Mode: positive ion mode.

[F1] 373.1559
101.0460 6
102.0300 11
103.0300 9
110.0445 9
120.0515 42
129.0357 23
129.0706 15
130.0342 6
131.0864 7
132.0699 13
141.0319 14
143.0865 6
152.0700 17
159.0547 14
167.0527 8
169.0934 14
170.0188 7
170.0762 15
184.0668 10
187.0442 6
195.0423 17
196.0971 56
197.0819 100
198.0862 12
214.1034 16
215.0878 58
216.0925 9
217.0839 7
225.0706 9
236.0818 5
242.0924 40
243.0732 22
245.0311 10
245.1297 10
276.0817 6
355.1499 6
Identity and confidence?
Neutral losses: C8H13NO5 to 170.0762. Fragments with one fitting formula: 129.0706 C10H9+. Retention time: 2.6 min.

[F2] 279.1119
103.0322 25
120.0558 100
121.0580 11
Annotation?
Formula candidates: C9H19N4O4S+ (score 0.12, explains 71%). Retention time: 2.6 min.

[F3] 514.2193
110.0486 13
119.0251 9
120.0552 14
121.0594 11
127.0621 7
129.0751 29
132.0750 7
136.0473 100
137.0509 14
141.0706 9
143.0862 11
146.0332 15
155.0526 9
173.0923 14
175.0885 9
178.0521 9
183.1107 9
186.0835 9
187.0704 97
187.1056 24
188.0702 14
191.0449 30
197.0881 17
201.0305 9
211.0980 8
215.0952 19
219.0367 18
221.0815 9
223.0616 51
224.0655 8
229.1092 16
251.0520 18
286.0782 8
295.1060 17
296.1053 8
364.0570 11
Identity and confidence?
Fragments with one fitting formula: 143.0862 C11H11+. Retention time: 2.6 min.

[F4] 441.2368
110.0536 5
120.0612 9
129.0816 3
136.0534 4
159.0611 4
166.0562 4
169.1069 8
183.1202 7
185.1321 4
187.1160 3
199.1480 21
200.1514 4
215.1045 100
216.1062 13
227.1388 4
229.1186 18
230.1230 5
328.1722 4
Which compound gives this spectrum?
Best ion formula, uncertain: C25H33N2O5+. Retention time: 2.7 min.
Fragment ions: 185.1321 C14H17+; 199.1480 C15H19+; 215.1045 C14H15O2+; 229.1186 C10H17N2O4+

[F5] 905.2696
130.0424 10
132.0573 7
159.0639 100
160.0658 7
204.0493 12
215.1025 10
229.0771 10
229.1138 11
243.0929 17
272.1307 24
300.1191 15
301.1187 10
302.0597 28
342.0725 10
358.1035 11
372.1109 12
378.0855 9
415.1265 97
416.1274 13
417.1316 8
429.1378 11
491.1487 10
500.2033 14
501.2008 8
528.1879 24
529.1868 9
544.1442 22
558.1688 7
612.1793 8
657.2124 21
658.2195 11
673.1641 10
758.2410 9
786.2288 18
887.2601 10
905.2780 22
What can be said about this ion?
Neutral losses: H2O to 887.2601. Retention time: 2.8 min.

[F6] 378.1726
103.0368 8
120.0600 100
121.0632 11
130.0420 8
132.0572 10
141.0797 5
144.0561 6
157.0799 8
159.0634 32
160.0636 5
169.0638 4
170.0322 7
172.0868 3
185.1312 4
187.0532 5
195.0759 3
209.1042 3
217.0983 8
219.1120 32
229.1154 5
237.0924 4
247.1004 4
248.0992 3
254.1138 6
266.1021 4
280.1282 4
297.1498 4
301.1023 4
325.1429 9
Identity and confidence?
Best ion formula, uncertain: C20H28NO4S+. Retention time: 2.8 min.
Fragment ions: 159.0634 C7H11O4+; 169.0638 C12H9O+; 237.0924 C13H17O2S+; 247.1004 C11H19O4S+; 297.1498 C16H25O3S+ (loss of C4H3NO)

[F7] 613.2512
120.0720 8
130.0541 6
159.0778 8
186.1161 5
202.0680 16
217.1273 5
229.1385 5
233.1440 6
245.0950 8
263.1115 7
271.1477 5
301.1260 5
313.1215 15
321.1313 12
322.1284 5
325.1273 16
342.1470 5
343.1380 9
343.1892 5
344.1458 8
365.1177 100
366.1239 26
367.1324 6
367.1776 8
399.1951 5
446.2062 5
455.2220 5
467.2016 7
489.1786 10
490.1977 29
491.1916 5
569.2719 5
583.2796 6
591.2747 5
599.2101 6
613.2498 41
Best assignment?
Formula candidates: C33H38N2NaO8+ (score 0.08, explains 86%). Retention time: 3.0 min.

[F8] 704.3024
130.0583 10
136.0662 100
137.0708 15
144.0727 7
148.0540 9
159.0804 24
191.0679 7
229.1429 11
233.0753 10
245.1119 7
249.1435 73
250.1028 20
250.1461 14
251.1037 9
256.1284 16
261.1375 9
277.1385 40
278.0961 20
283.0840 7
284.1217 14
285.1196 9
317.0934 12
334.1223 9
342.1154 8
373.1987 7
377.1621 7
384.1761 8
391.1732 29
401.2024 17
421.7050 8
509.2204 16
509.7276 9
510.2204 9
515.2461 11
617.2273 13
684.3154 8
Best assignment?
Not annotated. Retention time: 3.0 min.

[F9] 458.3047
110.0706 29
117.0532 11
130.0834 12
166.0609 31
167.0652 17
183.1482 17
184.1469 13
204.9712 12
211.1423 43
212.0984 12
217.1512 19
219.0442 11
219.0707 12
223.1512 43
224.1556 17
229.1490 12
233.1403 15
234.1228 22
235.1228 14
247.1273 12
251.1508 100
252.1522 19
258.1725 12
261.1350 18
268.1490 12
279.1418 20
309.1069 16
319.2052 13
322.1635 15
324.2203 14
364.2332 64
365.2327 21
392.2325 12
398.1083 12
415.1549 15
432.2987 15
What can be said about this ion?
Fragments with one fitting formula: 117.0532 C5H9O3+. Retention time: 3.1 min.

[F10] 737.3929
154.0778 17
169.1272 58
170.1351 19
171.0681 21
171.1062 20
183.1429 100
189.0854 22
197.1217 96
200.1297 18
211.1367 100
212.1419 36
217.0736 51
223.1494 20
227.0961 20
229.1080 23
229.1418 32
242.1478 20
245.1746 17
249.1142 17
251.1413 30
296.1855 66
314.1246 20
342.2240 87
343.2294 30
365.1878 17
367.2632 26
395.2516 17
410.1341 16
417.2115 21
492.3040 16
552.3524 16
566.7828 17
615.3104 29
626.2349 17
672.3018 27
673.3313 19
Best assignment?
Unknown. Retention time: 3.1 min.

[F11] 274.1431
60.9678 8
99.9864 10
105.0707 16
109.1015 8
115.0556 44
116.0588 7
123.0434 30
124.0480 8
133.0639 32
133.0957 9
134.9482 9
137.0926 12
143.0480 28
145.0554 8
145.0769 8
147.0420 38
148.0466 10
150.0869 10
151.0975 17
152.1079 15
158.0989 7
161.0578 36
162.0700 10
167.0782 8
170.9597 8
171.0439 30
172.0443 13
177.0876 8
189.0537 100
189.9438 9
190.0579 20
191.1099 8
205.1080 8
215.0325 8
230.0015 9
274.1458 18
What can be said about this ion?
Ion C16H20NO3+, likely [M+H]+ of C16H19NO3; structure open. This scan alone may not settle the call. Retention time: 3.3 min.
Fragment ions: 105.0707 C8H9+; 109.1015 C8H13+; 123.0434 C7H7O2+; 133.0639 C9H9O+; 143.0480 C10H7O+; 151.0975 C9H13NO+•; 171.0439 C11H7O2+; 189.0537 C11H9O3+ (loss of C5H11N); 274.1458 C16H20NO3+ precursor
Chance of each structure for C16H19NO3 [M+H]+: O=C(C=CC=Cc1ccc(O)c(O)c1)N1CCCCC1 (0.14); other (0.86)

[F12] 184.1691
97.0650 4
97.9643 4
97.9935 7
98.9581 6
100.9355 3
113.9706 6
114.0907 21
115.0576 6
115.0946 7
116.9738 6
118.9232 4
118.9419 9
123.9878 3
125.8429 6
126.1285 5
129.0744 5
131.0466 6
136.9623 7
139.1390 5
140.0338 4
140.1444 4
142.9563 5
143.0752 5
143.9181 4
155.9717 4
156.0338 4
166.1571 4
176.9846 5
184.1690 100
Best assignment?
Ion C11H22NO+, likely [M+H]+ of C11H21NO; structure open. Retention time: 3.8 min.

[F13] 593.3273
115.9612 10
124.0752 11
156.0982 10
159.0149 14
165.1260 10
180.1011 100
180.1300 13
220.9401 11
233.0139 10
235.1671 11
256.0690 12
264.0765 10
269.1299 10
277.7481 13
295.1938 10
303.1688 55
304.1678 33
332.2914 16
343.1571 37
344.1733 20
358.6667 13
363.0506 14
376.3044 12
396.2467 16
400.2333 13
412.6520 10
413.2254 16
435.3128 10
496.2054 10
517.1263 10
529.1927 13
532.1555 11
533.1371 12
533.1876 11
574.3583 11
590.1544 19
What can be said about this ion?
Ion C33H45N4O6+, likely [M+H]+ of C33H44N4O6; structure open. This scan alone may not settle the call. Retention time: 4.4 min.
Fragment ions: 124.0752 C7H10NO+; 165.1260 C11H17O+; 180.1011 C10H14NO2+; 256.0690 C13H10N3O3+; 264.0765 C15H10N3O2+; 269.1299 C21H17+; 295.1938 C20H25NO+•; 303.1688 C17H23N2O3+; 304.1678 C21H22NO+; 343.1571 C23H21NO2+•; 344.1733 C22H22N3O+; 396.2467 C20H34N3O5+
Chance of each structure for C33H44N4O6 [M+H]+: Urobilinogen, CCC1=C(C)C(Cc2[nH]c(Cc3[nH]c(CC4NC(=O)C(C)=C4CC)c(C)c3CCC(=O)O)c(CCC(=O)O)c2C)NC1=O (0.34); other (0.66)

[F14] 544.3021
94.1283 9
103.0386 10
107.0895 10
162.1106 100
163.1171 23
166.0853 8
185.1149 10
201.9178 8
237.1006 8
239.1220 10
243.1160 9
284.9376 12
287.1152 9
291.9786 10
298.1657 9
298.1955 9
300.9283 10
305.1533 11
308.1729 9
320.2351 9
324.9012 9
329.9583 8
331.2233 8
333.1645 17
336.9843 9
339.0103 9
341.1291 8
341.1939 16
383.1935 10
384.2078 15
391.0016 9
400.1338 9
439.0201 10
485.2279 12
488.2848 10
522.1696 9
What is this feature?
Neutral losses: C3H9N to 485.2279. Fragments with one fitting formula: 103.0386 C4H7O3+. Retention time: 4.5 min.

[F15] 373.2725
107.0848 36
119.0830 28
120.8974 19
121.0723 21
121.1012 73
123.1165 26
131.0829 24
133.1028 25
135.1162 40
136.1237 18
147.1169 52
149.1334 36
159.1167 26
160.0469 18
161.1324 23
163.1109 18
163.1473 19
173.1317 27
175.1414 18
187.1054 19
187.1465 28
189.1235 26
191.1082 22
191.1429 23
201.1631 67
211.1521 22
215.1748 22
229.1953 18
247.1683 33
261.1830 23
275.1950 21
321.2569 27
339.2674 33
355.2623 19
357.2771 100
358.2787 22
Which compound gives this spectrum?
The ion is C24H37O3+. Retention time: 4.7 min.

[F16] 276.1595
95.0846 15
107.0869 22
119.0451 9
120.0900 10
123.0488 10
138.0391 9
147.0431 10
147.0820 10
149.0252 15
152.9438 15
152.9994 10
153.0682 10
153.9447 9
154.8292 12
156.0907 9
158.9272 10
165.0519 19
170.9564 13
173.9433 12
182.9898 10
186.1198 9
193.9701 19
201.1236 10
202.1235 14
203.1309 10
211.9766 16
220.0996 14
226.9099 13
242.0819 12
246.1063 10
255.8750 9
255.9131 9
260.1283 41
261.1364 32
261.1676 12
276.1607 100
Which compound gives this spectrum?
Ion C16H22NO3+, likely [M+H]+ of C16H21NO3; structure open. Retention time: 5.9 min.

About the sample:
Organism: Homo sapiens
Instrument: maXis
Preparation in this study: C18 reversed-phase LC-MS/MS, positive polarity, maXis instrument.
Method: C18 LC-MS/MS, positive mode, maXis
Clinical group: inflammatory bowel disease
Material: stool
Title: IBD Biobank Stool Samples - C18-LC-MS/MS Positive Polarity
Repository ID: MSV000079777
